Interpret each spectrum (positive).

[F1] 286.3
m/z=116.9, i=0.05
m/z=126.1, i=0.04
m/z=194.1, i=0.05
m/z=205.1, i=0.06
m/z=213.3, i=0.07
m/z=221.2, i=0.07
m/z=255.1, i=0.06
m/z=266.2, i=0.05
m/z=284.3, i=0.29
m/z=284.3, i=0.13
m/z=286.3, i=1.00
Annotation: Ion formula C18H40NO+; adduct and structure open. This scan alone may not settle the call. RT = 8.9 min

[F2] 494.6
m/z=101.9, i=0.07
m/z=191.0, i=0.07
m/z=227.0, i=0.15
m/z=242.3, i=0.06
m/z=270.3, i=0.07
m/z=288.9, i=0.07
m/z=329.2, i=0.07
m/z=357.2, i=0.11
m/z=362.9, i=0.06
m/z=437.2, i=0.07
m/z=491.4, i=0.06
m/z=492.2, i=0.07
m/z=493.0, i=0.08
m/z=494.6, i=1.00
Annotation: Ion formula probably C34H72N+. This scan alone may not settle the call. RT = 9.3 min

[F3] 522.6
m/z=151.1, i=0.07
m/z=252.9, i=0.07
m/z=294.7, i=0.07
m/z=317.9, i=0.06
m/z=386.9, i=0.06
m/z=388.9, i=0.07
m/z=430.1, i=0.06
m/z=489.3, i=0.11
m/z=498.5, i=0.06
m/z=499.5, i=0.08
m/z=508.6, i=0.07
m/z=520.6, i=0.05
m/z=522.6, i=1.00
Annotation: Ion formula probably C36H76N+. This scan alone may not settle the call. RT = 9.3 min

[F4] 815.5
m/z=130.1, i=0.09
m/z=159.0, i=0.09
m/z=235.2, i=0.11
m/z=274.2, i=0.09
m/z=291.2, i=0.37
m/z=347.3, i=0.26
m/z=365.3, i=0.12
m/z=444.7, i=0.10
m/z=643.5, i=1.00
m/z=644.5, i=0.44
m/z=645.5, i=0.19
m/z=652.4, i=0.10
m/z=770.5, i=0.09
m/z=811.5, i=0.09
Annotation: Ion formula probably C44H80O11P+. RT = 9.6 min

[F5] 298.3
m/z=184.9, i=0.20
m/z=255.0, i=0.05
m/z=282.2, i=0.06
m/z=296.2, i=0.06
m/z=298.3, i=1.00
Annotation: Ion formula probably C19H40NO+. RT = 9.7 min

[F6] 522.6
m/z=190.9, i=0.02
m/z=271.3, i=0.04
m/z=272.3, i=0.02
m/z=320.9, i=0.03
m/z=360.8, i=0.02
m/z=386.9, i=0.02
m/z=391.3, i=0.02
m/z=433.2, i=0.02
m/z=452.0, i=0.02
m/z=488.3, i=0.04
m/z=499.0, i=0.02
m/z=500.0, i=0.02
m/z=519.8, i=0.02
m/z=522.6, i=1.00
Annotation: Ion formula probably C36H76N+. This scan alone may not settle the call. RT = 9.8 min

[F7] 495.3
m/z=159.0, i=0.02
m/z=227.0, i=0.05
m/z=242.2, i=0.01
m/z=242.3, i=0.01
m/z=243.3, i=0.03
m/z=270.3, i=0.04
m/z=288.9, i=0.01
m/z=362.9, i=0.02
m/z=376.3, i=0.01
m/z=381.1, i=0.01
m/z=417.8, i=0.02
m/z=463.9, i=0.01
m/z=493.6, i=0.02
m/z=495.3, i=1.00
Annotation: Ion formula probably C29H45NaO3P+. Another ion of the same compound would help confirm this. RT = 10.0 min

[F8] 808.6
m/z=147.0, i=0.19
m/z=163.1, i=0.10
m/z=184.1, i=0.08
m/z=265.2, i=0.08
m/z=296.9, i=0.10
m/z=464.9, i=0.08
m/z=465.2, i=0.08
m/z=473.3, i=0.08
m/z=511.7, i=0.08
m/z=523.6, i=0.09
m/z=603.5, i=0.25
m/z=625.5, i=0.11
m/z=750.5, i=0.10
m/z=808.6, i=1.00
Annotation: Ion formula probably C44H84NNaO8P+. Another ion of the same compound would help confirm this. RT = 10.0 min

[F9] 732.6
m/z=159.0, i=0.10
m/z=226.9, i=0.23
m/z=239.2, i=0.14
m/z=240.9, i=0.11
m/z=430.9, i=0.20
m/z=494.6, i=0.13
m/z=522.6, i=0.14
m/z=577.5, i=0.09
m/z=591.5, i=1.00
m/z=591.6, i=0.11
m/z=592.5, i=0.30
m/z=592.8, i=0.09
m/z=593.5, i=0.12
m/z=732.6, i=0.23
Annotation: Probably PE 35:1, C40H78NO8P, as [M+H]+. Estimated probability 0.86. RT = 10.3 min

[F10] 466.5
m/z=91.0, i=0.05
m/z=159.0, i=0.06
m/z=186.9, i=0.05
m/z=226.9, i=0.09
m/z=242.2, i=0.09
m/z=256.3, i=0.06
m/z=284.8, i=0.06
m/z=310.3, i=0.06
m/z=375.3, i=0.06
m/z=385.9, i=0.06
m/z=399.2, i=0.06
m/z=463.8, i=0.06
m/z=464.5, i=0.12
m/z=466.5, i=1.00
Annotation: Ion formula probably C32H68N+. RT = 11.3 min

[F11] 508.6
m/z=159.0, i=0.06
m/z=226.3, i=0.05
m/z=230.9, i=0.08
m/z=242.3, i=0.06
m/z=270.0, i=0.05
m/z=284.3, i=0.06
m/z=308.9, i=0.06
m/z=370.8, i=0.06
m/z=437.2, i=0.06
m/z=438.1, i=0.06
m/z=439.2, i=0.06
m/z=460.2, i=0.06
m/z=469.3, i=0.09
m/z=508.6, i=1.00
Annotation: Ion formula probably C35H74N+. This scan alone may not settle the call. RT = 11.4 min

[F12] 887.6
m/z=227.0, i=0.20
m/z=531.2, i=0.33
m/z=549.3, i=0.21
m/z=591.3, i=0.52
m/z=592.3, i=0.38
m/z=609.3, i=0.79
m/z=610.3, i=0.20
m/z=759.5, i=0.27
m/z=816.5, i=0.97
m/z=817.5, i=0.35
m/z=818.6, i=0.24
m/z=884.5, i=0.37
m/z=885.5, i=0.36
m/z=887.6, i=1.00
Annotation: Ion formula probably C55H75N4O6+. Estimated probability 0.58. RT = 11.4 min.
Chance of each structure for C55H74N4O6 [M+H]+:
Bacteriochlorophyll B, CC=C1c2cc3[nH]c4c(c3C)C(=O)C(C(=O)OC)c4c3nc(cc4[nH]c(cc(n2)C1C)c(C(C)=O)c4C)C(C)C3CCC(=O)OCC=C(C)CCCC(C)CCCC(C)CCCC(C)C: 20%
not listed: 80%

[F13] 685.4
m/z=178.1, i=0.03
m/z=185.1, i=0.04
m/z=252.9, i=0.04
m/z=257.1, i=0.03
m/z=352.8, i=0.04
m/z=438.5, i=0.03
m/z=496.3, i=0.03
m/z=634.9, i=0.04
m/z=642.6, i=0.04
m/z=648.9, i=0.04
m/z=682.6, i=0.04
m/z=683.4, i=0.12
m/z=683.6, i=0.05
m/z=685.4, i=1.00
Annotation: Ion formula probably C42H63NaO4P+. Another ion of the same compound would help confirm this. RT = 11.5 min

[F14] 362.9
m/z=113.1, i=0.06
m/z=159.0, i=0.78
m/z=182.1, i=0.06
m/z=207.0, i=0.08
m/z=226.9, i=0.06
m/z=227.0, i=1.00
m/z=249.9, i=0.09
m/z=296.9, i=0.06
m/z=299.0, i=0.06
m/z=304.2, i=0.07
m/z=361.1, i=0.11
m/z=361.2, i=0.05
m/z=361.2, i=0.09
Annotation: Likely inorganic or metal-containing ion. Estimated probability 0.80. RT = 11.7 min

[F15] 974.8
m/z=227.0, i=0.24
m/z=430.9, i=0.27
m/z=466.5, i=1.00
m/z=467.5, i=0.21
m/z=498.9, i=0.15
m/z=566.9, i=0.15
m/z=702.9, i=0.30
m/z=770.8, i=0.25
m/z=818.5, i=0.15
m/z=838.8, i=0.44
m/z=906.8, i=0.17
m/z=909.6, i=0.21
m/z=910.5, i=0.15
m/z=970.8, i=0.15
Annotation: Ion formula probably C63H108NO6+. RT = 11.7 min

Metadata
Species: Cyanobacteria
Acquired on: maXis
Preparation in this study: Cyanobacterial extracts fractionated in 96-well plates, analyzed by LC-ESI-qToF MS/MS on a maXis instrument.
Sample metadata: method: LC-ESI-qToF MS/MS, maXis
Dataset: Cyanobacteria
